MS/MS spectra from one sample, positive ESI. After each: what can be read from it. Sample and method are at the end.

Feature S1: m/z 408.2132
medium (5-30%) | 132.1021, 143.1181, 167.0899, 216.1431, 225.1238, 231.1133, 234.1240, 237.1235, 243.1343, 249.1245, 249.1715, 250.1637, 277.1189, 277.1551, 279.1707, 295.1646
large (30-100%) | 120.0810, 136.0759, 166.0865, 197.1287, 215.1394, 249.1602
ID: Tentatively Glu-Leu-Phe, CC(C)CC(NC(=O)C(N)CCC(=O)O)C(=O)NC(Cc1ccccc1)C(=O)O or a related isomer (C20H29N3O6, [M+H]+). Likely class: Polypeptides. It comes off at 2.9 min.
Structure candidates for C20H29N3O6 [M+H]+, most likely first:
0.27 Glu-Leu-Phe, CC(C)CC(NC(=O)C(N)CCC(=O)O)C(=O)NC(Cc1ccccc1)C(=O)O
0.73 other
Peak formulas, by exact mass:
m/z 295.1646 C15H23N2O4+
m/z 279.1707 C15H23N2O3+
m/z 277.1551 C15H21N2O3+
m/z 277.1189 C14H17N2O4+
m/z 249.1602 C14H21N2O2+
m/z 249.1245 C13H17N2O3+
m/z 243.1343 C11H19N2O4+
m/z 237.1235 C12H17N2O3+
m/z 234.1240 C12H16N3O2+
m/z 231.1133 C13H15N2O2+
m/z 225.1238 C11H17N2O3+
m/z 215.1394 C10H19N2O3+
m/z 197.1287 C10H17N2O2+
m/z 166.0865 C9H12NO2+
m/z 143.1181 C7H15N2O+
m/z 136.0759 C8H10NO+
m/z 132.1021 C6H14NO2+

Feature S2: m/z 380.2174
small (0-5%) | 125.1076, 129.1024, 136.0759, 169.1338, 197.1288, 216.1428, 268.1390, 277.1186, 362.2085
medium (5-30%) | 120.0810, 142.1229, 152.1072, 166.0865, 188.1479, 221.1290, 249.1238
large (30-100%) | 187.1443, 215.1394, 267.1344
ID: Tentatively Leu-Thr-Phe, CC(C)CC(N)C(=O)NC(C(=O)NC(Cc1ccccc1)C(=O)O)C(C)O or a related isomer (C19H29N3O5, [M+H]+). Likely class: Polypeptides. It comes off at 2.8 min.
Peak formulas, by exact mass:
m/z 277.1186 C14H17N2O4+
m/z 267.1344 C13H19N2O4+
m/z 249.1238 C13H17N2O3+
m/z 221.1290 C12H17N2O2+
m/z 215.1394 C10H19N2O3+
m/z 197.1288 C10H17N2O2+
m/z 187.1443 C9H19N2O2+
m/z 169.1338 C9H17N2O+
m/z 166.0865 C9H12NO2+
m/z 152.1072 C9H14NO+
m/z 142.1229 C8H16NO+

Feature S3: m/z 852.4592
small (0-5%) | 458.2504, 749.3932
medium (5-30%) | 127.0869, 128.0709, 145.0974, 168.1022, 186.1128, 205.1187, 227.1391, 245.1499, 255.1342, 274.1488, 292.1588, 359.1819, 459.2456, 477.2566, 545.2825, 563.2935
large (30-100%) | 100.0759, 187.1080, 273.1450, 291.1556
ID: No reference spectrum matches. No confident formula. Low-mass fragments fit 168.1022 C9H14NO2+, 145.0974 C6H13N2O2+, 128.0709 C6H10NO2+, 127.0869 C6H11N2O+, 100.0759 C5H10NO+. It comes off at 3.1 min.

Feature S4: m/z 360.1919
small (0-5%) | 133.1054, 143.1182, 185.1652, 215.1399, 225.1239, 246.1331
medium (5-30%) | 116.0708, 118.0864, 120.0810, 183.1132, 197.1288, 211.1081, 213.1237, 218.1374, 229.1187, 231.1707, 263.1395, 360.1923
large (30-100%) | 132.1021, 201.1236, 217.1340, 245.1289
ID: Tentatively Pro-Phe-Pro, O=C(NC(Cc1ccccc1)C(=O)N1CCCC1C(=O)O)C1CCCN1 or a related isomer (C19H25N3O4, [M+H]+). Likely class: Polypeptides. It comes off at 2.8 min.
Structure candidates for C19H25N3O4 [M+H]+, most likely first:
0.28 Pro-Phe-Pro, O=C(NC(Cc1ccccc1)C(=O)N1CCCC1C(=O)O)C1CCCN1
0.22 Phe-Pro-Pro, NC(Cc1ccccc1)C(=O)N1CCCC1C(=O)N1CCCC1C(=O)O
0.50 other
Peak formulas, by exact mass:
m/z 360.1923 C19H26N3O4+ (precursor)
m/z 263.1395 C14H19N2O3+ (loss of C5H7NO)
m/z 245.1289 C14H17N2O2+
m/z 229.1187 C10H17N2O4+
m/z 217.1340 C13H17N2O+
m/z 213.1237 C10H17N2O3+
m/z 211.1081 C10H15N2O3+
m/z 201.1236 C9H17N2O3+
m/z 197.1288 C10H17N2O2+
m/z 183.1132 C9H15N2O2+
m/z 132.1021 C6H14NO2+
m/z 118.0864 C5H12NO2+
m/z 116.0708 C5H10NO2+

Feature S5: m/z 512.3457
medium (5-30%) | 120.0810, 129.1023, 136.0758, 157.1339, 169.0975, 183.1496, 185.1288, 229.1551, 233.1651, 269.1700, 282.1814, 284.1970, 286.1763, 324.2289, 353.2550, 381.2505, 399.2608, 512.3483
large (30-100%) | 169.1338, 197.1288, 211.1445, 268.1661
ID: Ion C25H46N5O6+, likely [M+H]+ of C25H45N5O6; structure open. It comes off at 3.2 min.
Peak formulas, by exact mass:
m/z 512.3483 C25H46N5O6+ (precursor)
m/z 399.2608 C19H35N4O5+
m/z 381.2505 C19H33N4O4+
m/z 353.2550 C18H33N4O3+
m/z 324.2289 C17H30N3O3+
m/z 286.1763 C13H24N3O4+
m/z 284.1970 C14H26N3O3+
m/z 282.1814 C14H24N3O3+
m/z 268.1661 C13H22N3O3+
m/z 233.1651 C14H21N2O+
m/z 229.1551 C11H21N2O3+
m/z 211.1445 C11H19N2O2+
m/z 197.1288 C10H17N2O2+
m/z 185.1288 C9H17N2O2+
m/z 183.1496 C10H19N2O+
m/z 169.1338 C9H17N2O+
m/z 169.0975 C8H13N2O2+
m/z 157.1339 C8H17N2O+
m/z 136.0758 C8H10NO+

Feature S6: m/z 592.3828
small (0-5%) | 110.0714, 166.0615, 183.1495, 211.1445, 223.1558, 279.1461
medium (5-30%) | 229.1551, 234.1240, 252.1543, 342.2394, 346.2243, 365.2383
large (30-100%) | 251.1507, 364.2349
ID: Tentatively CCC(C)C(NC(=O)C1CCCN1C(=O)C(Cc1cnc[nH]1)NC(=O)C(CC(C)C)NC(=O)C(N)CC(C)C)C(=O)O or a related isomer (C29H49N7O6, [M+H]+). Likely class: Polypeptides. It comes off at 3.2 min.
Peak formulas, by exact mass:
m/z 364.2349 C18H30N5O3+
m/z 346.2243 C18H28N5O2+
m/z 251.1507 C12H19N4O2+
m/z 234.1240 C12H16N3O2+
m/z 229.1551 C11H21N2O3+
m/z 166.0615 C7H8N3O2+

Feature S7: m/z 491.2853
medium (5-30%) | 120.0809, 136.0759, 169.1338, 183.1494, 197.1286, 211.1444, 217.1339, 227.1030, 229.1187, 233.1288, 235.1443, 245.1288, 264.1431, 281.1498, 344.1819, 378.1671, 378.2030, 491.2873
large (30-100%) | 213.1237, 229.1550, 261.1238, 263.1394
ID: Ion C25H39N4O6+, likely [M+H]+ of C25H38N4O6; structure open. This scan alone may not settle the call. It comes off at 2.9 min.
Structure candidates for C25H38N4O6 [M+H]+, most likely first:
0.09 CCC(C)C(N)C(=O)N1CCCC1C(=O)NC(Cc1ccc(O)cc1)C(=O)NC(C(=O)O)C(C)C (in silico)
0.07 CC(C)CC(N)C(=O)N1CCCC1C(=O)NC(Cc1ccc(O)cc1)C(=O)NC(C(=O)O)C(C)C (in silico)
0.84 other
Peak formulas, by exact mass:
m/z 491.2873 C25H39N4O6+ (precursor)
m/z 378.2030 C19H28N3O5+
m/z 378.1671 C18H24N3O6+
m/z 344.1819 C15H26N3O6+
m/z 281.1498 C14H21N2O4+
m/z 263.1394 C14H19N2O3+
m/z 261.1238 C14H17N2O3+
m/z 245.1288 C14H17N2O2+
m/z 235.1443 C13H19N2O2+
m/z 233.1288 C13H17N2O2+
m/z 229.1550 C11H21N2O3+
m/z 229.1187 C10H17N2O4+
m/z 227.1030 C10H15N2O4+
m/z 217.1339 C13H17N2O+
m/z 213.1237 C10H17N2O3+
m/z 211.1444 C11H19N2O2+
m/z 197.1286 C10H17N2O2+
m/z 183.1494 C10H19N2O+
m/z 169.1338 C9H17N2O+
m/z 136.0759 C8H10NO+

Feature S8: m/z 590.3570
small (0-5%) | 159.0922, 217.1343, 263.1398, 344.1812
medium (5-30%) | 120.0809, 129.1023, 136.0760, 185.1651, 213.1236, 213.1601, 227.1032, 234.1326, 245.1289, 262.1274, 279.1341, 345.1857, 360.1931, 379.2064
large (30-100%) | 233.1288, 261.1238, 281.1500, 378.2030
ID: Ion C30H48N5O7+, likely [M+H]+ of C30H47N5O7; structure open. Likely class: Polypeptides. It comes off at 3.1 min.
Peak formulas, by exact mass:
m/z 378.2030 C19H28N3O5+
m/z 360.1931 C19H26N3O4+
m/z 344.1812 C15H26N3O6+
m/z 281.1500 C14H21N2O4+
m/z 279.1341 C14H19N2O4+
m/z 261.1238 C14H17N2O3+
m/z 245.1289 C14H17N2O2+
m/z 233.1288 C13H17N2O2+
m/z 227.1032 C10H15N2O4+
m/z 213.1601 C11H21N2O2+
m/z 213.1236 C10H17N2O3+
m/z 185.1651 C10H21N2O+
m/z 136.0760 C8H10NO+

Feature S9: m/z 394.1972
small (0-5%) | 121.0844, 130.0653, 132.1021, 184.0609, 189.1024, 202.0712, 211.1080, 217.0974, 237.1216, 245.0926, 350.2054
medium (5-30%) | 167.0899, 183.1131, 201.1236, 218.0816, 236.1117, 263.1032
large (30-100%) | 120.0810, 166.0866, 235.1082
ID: Ion C19H28N3O6+, likely [M+H]+ of C19H27N3O6; structure open. It comes off at 3.1 min.
Structure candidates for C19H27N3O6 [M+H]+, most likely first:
0.11 Asp-Phe-Leu, CC(C)CC(NC(=O)C(Cc1ccccc1)NC(=O)C(N)CC(=O)O)C(=O)O
0.08 Asp-Phe-Ile, CCC(C)C(NC(=O)C(Cc1ccccc1)NC(=O)C(N)CC(=O)O)C(=O)O
0.81 other
Peak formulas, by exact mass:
m/z 263.1032 C13H15N2O4+
m/z 235.1082 C12H15N2O3+
m/z 218.0816 C12H12NO3+
m/z 201.1236 C9H17N2O3+
m/z 183.1131 C9H15N2O2+
m/z 166.0866 C9H12NO2+
m/z 132.1021 C6H14NO2+

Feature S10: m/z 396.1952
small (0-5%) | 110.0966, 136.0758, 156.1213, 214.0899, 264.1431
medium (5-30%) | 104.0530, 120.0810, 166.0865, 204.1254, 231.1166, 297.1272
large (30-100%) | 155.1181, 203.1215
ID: [M+H]+ of C19H29N3O4S; probably Val-Met-Phe, CSCCC(NC(=O)C(N)C(C)C)C(=O)NC(Cc1ccccc1)C(=O)O or a near isomer. Likely class: Polypeptides. It comes off at 2.9 min.
Structure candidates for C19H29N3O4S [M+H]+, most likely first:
0.72 Val-Met-Phe, CSCCC(NC(=O)C(N)C(C)C)C(=O)NC(Cc1ccccc1)C(=O)O
0.04 Met-Val-Phe, CSCCC(N)C(=O)NC(C(=O)NC(Cc1ccccc1)C(=O)O)C(C)C
0.24 other
Peak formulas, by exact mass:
m/z 297.1272 C14H21N2O3S+ (loss of C5H9NO)
m/z 203.1215 C9H19N2OS+
m/z 166.0865 C9H12NO2+
m/z 155.1181 C8H15N2O+
m/z 104.0530 C4H10NS+

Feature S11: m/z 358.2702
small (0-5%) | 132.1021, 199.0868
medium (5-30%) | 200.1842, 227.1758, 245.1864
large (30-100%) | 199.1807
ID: Ion C18H36N3O4+, likely [M+H]+ of C18H35N3O4; structure open. It comes off at 2.9 min.
Structure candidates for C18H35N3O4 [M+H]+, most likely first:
0.17 Leu-leu-leu, CC(C)CC(N)C(=O)NC(CC(C)C)C(=O)NC(CC(C)C)C(=O)O
0.03 Ile-Ile-Ile, CCC(C)C(N)C(=O)NC(C(=O)NC(C(=O)O)C(C)CC)C(C)CC
0.80 other
Peak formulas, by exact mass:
m/z 245.1864 C12H25N2O3+
m/z 227.1758 C12H23N2O2+
m/z 199.1807 C11H23N2O+

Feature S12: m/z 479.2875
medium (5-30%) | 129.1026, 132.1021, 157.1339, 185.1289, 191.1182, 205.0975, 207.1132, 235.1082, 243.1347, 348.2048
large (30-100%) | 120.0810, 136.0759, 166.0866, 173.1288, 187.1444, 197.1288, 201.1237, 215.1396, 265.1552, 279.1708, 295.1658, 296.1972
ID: Best ion formula, uncertain: C24H39N4O6+. It comes off at 3.2 min.
Peak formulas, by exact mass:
m/z 348.2048 C19H28N2O4+•
m/z 296.1972 C15H26N3O3+
m/z 295.1658 C15H23N2O4+
m/z 279.1708 C15H23N2O3+
m/z 265.1552 C14H21N2O3+
m/z 243.1347 C11H19N2O4+
m/z 235.1082 C12H15N2O3+
m/z 215.1396 C10H19N2O3+
m/z 207.1132 C11H15N2O2+
m/z 205.0975 C11H13N2O2+
m/z 201.1237 C9H17N2O3+
m/z 197.1288 C10H17N2O2+
m/z 191.1182 C11H15N2O+
m/z 187.1444 C9H19N2O2+
m/z 185.1289 C9H17N2O2+
m/z 173.1288 C8H17N2O2+
m/z 166.0866 C9H12NO2+
m/z 157.1339 C8H17N2O+
m/z 136.0759 C8H10NO+
m/z 132.1021 C6H14NO2+

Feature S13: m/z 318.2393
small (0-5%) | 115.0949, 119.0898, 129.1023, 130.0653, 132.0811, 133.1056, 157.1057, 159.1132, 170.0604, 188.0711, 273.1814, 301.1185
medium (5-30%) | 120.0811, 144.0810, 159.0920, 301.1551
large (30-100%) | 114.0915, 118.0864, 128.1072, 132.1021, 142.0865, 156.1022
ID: Ion C15H32N3O4+, likely [M+NH4]+ of C15H28N2O4; structure open. This scan alone may not settle the call. It comes off at 3.0 min.
Peak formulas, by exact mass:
m/z 273.1814 C13H25N2O4+ (loss of C2H7N)
m/z 159.0920 C10H11N2+
m/z 156.1022 C8H14NO2+
m/z 144.0810 C10H10N+
m/z 142.0865 C7H12NO2+
m/z 132.1021 C6H14NO2+
m/z 128.1072 C7H14NO+
m/z 118.0864 C5H12NO2+
m/z 114.0915 C6H12NO+

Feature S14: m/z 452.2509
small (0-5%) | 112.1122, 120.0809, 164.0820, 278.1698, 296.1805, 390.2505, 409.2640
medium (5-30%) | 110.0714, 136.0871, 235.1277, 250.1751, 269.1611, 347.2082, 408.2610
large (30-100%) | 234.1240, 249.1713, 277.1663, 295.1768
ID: Best ion formula, uncertain: C21H34N5O6+. It comes off at 2.8 min.
Peak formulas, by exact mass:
m/z 408.2610 C20H34N5O4+ (loss of CO2)
m/z 347.2082 C18H27N4O3+
m/z 295.1768 C14H23N4O3+
m/z 277.1663 C14H21N4O2+
m/z 269.1611 C12H21N4O3+
m/z 249.1713 C13H21N4O+
m/z 234.1240 C12H16N3O2+
m/z 164.0820 C8H10N3O+
m/z 136.0871 C7H10N3+
m/z 110.0714 C5H8N3+

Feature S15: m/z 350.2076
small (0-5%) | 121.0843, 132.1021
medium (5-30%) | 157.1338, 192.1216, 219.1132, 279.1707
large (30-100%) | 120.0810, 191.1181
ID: Tentatively Ala-Phe-Ile, CCC(C)C(NC(=O)C(Cc1ccccc1)NC(=O)C(C)N)C(=O)O or a related isomer (C18H27N3O4, [M+H]+). It comes off at 2.9 min.
Structure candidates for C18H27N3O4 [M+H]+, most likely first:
0.16 Ala-Phe-Leu, CC(C)CC(NC(=O)C(Cc1ccccc1)NC(=O)C(C)N)C(=O)O
0.12 Ala-Phe-Ile, CCC(C)C(NC(=O)C(Cc1ccccc1)NC(=O)C(C)N)C(=O)O
0.72 other
Peak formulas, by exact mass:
m/z 279.1707 C15H23N2O3+ (loss of C3H5NO)
m/z 219.1132 C12H15N2O2+
m/z 191.1181 C11H15N2O+
m/z 157.1338 C8H17N2O+

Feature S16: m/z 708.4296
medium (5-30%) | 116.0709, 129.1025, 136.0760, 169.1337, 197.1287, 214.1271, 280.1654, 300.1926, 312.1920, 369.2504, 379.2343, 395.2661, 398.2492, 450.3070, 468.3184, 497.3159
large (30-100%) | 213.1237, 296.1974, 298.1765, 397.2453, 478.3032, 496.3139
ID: [M+H]+ of C34H57N7O9; probably CC(C)C(NC(=O)C(NC(=O)C1CCCN1C(=O)C(N)C(C)O)C(C)C)C(=O)NC(C(=O)N1CCCC1C(=O)N1CCCC1C(=O)O)C(C)C or a near isomer. Likely class: Polypeptides. It comes off at 2.9 min.
Structure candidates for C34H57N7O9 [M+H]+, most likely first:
0.80 CC(C)C(NC(=O)C(NC(=O)C1CCCN1C(=O)C(N)C(C)O)C(C)C)C(=O)NC(C(=O)N1CCCC1C(=O)N1CCCC1C(=O)O)C(C)C
0.20 other
Peak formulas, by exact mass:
m/z 496.3139 C24H42N5O6+
m/z 397.2453 C19H33N4O5+
m/z 395.2661 C20H35N4O4+
m/z 369.2504 C18H33N4O4+
m/z 312.1920 C15H26N3O4+
m/z 298.1765 C14H24N3O4+
m/z 296.1974 C15H26N3O3+
m/z 280.1654 C14H22N3O3+
m/z 213.1237 C10H17N2O3+
m/z 197.1287 C10H17N2O2+
m/z 169.1337 C9H17N2O+
m/z 136.0760 C8H10NO+
m/z 116.0709 C5H10NO2+

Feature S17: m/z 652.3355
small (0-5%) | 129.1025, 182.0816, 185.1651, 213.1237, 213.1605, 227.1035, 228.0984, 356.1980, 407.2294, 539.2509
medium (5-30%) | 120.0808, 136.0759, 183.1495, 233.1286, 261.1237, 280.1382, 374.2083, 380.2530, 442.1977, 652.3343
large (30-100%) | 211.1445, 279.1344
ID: Tentatively CC(C)CC(N)C(=O)N1CCCC1C(=O)NC(Cc1ccc(O)cc1)C(=O)N1CCCC1C(=O)NC(Cc1ccc(O)cc1)C(=O)O or a related isomer (C34H45N5O8, [M+H]+). It comes off at 3.0 min.
Structure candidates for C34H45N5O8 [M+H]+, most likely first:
0.24 CC(C)CC(N)C(=O)N1CCCC1C(=O)NC(Cc1ccc(O)cc1)C(=O)N1CCCC1C(=O)NC(Cc1ccc(O)cc1)C(=O)O
0.04 CCC(C)C(N)C(=O)N1CCCC1C(=O)NC(Cc1ccc(O)cc1)C(=O)N1CCCC1C(=O)NC(Cc1ccc(O)cc1)C(=O)O (in silico)
0.72 other
Peak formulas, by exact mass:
m/z 652.3343 C34H46N5O8+ (precursor)
m/z 442.1977 C23H28N3O6+
m/z 374.2083 C20H28N3O4+
m/z 279.1344 C14H19N2O4+
m/z 261.1237 C14H17N2O3+
m/z 233.1286 C13H17N2O2+
m/z 211.1445 C11H19N2O2+
m/z 183.1495 C10H19N2O+
m/z 136.0759 C8H10NO+

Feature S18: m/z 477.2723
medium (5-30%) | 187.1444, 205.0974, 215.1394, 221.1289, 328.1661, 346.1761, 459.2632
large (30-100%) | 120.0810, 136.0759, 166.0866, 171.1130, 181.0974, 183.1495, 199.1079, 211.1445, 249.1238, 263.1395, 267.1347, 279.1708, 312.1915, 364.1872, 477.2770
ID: Ion C24H37N4O6+, likely [M+H]+ of C24H36N4O6; structure open. Likely class: Polypeptides. This scan alone may not settle the call. It comes off at 3.1 min.
Peak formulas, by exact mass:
m/z 364.1872 C18H26N3O5+
m/z 346.1761 C18H24N3O4+
m/z 328.1661 C18H22N3O3+
m/z 312.1915 C15H26N3O4+
m/z 279.1708 C15H23N2O3+
m/z 267.1347 C13H19N2O4+
m/z 263.1395 C14H19N2O3+
m/z 249.1238 C13H17N2O3+
m/z 221.1289 C12H17N2O2+
m/z 215.1394 C10H19N2O3+
m/z 211.1445 C11H19N2O2+
m/z 205.0974 C11H13N2O2+
m/z 199.1079 C9H15N2O3+
m/z 187.1444 C9H19N2O2+
m/z 183.1495 C10H19N2O+
m/z 181.0974 C9H13N2O2+
m/z 171.1130 C8H15N2O2+
m/z 166.0866 C9H12NO2+
m/z 136.0759 C8H10NO+

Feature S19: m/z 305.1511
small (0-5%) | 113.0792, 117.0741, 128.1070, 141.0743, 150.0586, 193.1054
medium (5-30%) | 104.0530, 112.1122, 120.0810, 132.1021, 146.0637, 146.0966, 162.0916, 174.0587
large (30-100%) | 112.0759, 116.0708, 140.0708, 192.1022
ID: Best ion formula, uncertain: C16H21N2O4+. This scan alone may not settle the call. It comes off at 3.2 min.
Structure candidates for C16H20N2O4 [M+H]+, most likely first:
0.18 CC(=O)N1CCCC1C(=O)NC(Cc1ccccc1)C(=O)O
0.04 CC(=O)NC(Cc1ccccc1)C(=O)N1CCCC1C(=O)O
0.78 other
Peak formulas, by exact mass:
m/z 192.1022 C11H14NO2+
m/z 162.0916 C10H12NO+
m/z 146.0966 C10H12N+
m/z 140.0708 C7H10NO2+
m/z 132.1021 C6H14NO2+
m/z 116.0708 C5H10NO2+
m/z 112.1122 C7H14N+
m/z 112.0759 C6H10NO+

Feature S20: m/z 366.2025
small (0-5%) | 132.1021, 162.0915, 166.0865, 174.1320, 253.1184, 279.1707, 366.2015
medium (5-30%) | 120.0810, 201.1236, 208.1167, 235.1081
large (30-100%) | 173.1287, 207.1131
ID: Ion C18H28N3O5+, likely [M+H]+ of C18H27N3O5; structure open. Likely class: Polypeptides. This scan alone may not settle the call. It comes off at 2.9 min.
Structure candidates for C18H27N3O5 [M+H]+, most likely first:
0.18 Ser-Phe-Leu, CC(C)CC(NC(=O)C(Cc1ccccc1)NC(=O)C(N)CO)C(=O)O
0.12 Ser-Phe-Ile, CCC(C)C(NC(=O)C(Cc1ccccc1)NC(=O)C(N)CO)C(=O)O
0.70 other
Peak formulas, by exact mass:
m/z 366.2015 C18H28N3O5+ (precursor)
m/z 235.1081 C12H15N2O3+
m/z 207.1131 C11H15N2O2+
m/z 201.1236 C9H17N2O3+
m/z 173.1287 C8H17N2O2+
m/z 166.0865 C9H12NO2+

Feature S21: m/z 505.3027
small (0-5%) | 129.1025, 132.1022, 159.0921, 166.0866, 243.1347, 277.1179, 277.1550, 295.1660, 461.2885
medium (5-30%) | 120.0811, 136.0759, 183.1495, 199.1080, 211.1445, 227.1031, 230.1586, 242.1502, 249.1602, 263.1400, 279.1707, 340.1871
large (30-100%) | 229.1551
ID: Tentatively Neuromedin N (1-4), CCC(C)C(N)C(=O)N1CCCC1C(=O)NC(Cc1ccc(O)cc1)C(=O)NC(C(=O)O)C(C)CC or a related isomer (C26H40N4O6, [M+H]+). It comes off at 3.1 min.
Peak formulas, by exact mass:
m/z 340.1871 C16H26N3O5+
m/z 295.1660 C15H23N2O4+
m/z 279.1707 C15H23N2O3+
m/z 263.1400 C14H19N2O3+
m/z 249.1602 C14H21N2O2+
m/z 242.1502 C11H20N3O3+
m/z 229.1551 C11H21N2O3+
m/z 227.1031 C10H15N2O4+
m/z 211.1445 C11H19N2O2+
m/z 199.1080 C9H15N2O3+
m/z 183.1495 C10H19N2O+
m/z 136.0759 C8H10NO+

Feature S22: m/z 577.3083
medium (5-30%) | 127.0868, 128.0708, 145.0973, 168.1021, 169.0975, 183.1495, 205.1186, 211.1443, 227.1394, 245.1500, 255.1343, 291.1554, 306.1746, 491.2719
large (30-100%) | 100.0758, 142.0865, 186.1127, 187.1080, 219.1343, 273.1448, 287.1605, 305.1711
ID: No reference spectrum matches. Formula candidates: C25H45N4O11+, score 0.41. Low-mass fragments fit 169.0975 C8H13N2O2+, 145.0973 C6H13N2O2+, 142.0865 C7H12NO2+, 128.0708 C6H10NO2+, 127.0868 C6H11N2O+, 100.0758 C5H10NO+. It comes off at 2.9 min.

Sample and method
Source: Rhodococcus sp. OK270
Acquired on: Q Exactive
Preparation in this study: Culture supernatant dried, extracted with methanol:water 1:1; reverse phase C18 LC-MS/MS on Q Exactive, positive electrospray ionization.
Extract: methanol-water (1:1)
Method: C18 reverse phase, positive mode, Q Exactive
Material: culture supernatant
Medium: R2A
Strain: Rhodococcus sp. OK270
Title: Populus trees 153 microbial isolates
